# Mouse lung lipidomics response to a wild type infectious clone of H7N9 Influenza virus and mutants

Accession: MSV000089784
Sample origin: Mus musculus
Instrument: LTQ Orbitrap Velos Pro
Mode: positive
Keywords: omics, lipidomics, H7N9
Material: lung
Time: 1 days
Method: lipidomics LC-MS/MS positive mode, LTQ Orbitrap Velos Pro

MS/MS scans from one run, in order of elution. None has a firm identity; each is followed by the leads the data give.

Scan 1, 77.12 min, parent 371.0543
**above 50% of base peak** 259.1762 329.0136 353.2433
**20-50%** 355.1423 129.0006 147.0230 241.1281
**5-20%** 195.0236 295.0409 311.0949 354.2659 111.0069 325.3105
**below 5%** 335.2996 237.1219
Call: Likely metal adduct ion. This scan alone may not settle the call. (p = 0.76)

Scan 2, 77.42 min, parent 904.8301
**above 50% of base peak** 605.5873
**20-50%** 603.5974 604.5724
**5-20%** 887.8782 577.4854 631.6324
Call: Tentative composition C57H110NO6+. (p = 0.71).
Annotated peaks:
577.4854 C36H65O5+
605.5873 C40H77O3+

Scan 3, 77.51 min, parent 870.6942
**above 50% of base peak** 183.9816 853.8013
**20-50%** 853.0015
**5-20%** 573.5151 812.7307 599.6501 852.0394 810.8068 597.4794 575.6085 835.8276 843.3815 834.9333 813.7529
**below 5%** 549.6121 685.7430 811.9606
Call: Tentative composition C50H97NO8P+.

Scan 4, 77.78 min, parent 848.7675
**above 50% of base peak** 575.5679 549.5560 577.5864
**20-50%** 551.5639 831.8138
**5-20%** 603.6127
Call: The ion is C53H102NO6+. This scan alone may not settle the call.

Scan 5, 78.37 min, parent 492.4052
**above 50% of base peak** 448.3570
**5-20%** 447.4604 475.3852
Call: Candidate ion formulas, none certain: C30H54NO4+ 0.35. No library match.

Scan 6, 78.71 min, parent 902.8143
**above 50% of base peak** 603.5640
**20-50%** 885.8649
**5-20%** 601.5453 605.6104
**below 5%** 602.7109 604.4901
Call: Tentative composition C57H108NO6+.

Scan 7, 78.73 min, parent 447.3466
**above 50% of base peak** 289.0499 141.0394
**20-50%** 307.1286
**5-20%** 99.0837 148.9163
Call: Tentative composition C28H47O4+. Some main peaks are unassigned, so the spectrum may be mixed.

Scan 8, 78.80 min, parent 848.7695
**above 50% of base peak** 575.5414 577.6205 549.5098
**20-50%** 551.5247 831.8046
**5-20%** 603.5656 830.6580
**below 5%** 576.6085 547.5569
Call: Tentative composition C53H102NO6+. (p = 0.78).
Annotated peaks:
575.5414 C38H71O3+
576.6085 C39H78NO+

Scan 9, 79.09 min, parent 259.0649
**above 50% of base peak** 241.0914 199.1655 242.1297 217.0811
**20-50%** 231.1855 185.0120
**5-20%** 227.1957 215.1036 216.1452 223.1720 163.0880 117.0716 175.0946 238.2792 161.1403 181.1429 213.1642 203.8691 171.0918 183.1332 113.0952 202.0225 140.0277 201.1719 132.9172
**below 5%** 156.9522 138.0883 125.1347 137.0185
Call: By mass alone: 171.0918 C11H11N2+. Formula: undetermined. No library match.

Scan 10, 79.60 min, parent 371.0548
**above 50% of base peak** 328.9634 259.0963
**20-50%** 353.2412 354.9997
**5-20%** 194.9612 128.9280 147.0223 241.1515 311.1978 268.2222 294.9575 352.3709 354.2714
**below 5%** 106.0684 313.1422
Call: Likely metal adduct ion. This scan alone may not settle the call. (p = 0.69)

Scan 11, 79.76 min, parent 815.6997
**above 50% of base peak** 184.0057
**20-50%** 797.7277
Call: Tentative composition C47H96N2O6P+.

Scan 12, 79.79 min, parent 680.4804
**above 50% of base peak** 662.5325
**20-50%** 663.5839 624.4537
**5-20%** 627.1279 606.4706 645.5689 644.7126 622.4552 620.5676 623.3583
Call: Tentative composition C42H67NO4P+. Another ion of the same compound would help confirm this. Some main peaks are unassigned, so the spectrum may be mixed.

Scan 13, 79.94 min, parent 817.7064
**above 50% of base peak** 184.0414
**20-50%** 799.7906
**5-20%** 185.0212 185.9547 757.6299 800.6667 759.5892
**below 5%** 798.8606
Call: Tentative composition C47H96N2O6P+. The selected precursor is its M+2 isotope peak.

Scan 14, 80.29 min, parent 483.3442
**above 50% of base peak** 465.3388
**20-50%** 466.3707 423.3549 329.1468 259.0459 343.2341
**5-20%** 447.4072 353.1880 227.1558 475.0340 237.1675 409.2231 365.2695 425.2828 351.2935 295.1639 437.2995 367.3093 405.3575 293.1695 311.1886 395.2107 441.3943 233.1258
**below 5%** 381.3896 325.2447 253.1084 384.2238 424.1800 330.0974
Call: Tentative composition C29H48NaO4+. Another ion of the same compound would help confirm this.

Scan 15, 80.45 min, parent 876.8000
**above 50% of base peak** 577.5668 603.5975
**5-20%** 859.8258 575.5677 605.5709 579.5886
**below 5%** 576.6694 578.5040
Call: Tentative composition C55H106NO6+.

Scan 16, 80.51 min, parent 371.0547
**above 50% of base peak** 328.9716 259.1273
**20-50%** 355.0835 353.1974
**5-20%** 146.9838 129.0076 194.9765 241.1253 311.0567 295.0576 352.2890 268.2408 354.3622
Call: Likely metal adduct ion. This scan alone may not settle the call. (p = 0.76)
